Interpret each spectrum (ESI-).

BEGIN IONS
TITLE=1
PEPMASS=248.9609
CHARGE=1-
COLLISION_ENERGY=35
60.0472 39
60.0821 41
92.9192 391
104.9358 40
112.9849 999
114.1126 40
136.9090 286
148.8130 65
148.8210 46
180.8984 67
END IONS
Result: Likely inorganic or metal-containing ion. A better scan would help confirm this. tR 6.7 min.

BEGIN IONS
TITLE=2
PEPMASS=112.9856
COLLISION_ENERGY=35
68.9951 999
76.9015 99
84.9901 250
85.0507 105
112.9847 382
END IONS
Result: Likely formula C2HF3O2 ([M-H]-, ion C2F3O2-). Likely class: Carboxylic acids and derivatives. A better scan would help confirm this. tR 6.7 min.
Annotated peaks: 68.9951 = CF3- (CO2 lost) | 84.9901 = CF3O- (CO lost) | 112.9847 = C2F3O2- precursor
Ranked candidates for C2HF3O2 [M-H]-: Trifluoroacetic acid, O=C(O)C(F)(F)F 37% | 2,2-difluoro-2-hydroxyacetyl fluoride, O=C(F)C(O)(F)F 19% | none of these 44%

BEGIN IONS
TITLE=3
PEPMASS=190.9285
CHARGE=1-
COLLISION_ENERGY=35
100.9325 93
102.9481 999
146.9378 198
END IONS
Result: Likely inorganic or metal-containing ion. tR 6.7 min.

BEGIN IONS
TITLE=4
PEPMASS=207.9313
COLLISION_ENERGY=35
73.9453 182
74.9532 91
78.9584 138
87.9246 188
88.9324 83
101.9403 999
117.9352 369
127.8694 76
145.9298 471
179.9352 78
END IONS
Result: Likely inorganic or metal-containing ion. tR 6.7 min.

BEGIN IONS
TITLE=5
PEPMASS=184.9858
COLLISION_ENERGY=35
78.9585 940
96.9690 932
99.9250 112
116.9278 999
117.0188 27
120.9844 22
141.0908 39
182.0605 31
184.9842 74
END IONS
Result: Composition C3H6O7P-; not identified further. tR 6.7 min.
Annotated peaks: 78.9585 = O3P- | 96.9690 = H2O4P- (C3H4O3 lost) | 184.9842 = C3H6O7P- precursor

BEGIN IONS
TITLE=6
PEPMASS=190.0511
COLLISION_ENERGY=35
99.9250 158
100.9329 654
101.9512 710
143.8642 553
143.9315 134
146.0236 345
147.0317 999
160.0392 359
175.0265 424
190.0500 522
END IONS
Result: Tentative composition C10H8NO3-. This spectrum alone may not be enough to confirm it. Much of the strong signal is not assigned to this ion. tR 6.7 min.

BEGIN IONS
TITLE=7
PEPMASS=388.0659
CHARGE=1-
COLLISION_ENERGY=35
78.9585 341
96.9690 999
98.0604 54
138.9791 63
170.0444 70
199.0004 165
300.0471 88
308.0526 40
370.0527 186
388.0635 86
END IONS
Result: [M-H]- of C11H20NO12P; best candidate, uncertain: 5-N-Acetyl-9-O-phospho-neuraminic acid, CC(=O)NC1C(O)CC(O)(C(=O)O)OC1C(O)C(O)COP(=O)(O)O. Likely class: Organooxygen compounds. tR 6.7 min.
Annotated peaks: 78.9585 = O3P- | 96.9690 = H2O4P- | 98.0604 = C5H8NO- | 138.9791 = C2H4O5P- | 170.0444 = C7H8NO4- | 199.0004 = C4H8O7P- | 300.0471 = C8H15NO9P- (C3H4O3 lost) | 370.0527 = C11H17NO11P- (H2O lost) | 388.0635 = C11H19NO12P- precursor
Ranked candidates for C11H20NO12P [M-H]-: 5-N-Acetyl-9-O-phospho-neuraminic acid, CC(=O)NC1C(O)CC(O)(C(=O)O)OC1C(O)C(O)COP(=O)(O)O 69% | CC(=O)NC(C(O)CC(=O)C(=O)O)C(O)C(O)C(O)COP(=O)(O)O 14% | none of these 17%

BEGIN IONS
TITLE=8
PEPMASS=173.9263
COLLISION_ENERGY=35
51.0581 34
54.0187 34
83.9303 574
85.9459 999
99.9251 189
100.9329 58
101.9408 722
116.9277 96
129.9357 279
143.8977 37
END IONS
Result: Likely inorganic or metal-containing ion. tR 6.7 min.

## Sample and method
Organism: Homo sapiens
MS platform: Thermo Fusion Tribrid Orbitrap
Study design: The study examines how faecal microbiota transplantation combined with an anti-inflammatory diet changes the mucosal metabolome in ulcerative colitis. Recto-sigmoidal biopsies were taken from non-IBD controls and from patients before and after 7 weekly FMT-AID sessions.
Material: colon biopsy
Clinical group: non-IBD control
Treatment: none (non-IBD control)
Run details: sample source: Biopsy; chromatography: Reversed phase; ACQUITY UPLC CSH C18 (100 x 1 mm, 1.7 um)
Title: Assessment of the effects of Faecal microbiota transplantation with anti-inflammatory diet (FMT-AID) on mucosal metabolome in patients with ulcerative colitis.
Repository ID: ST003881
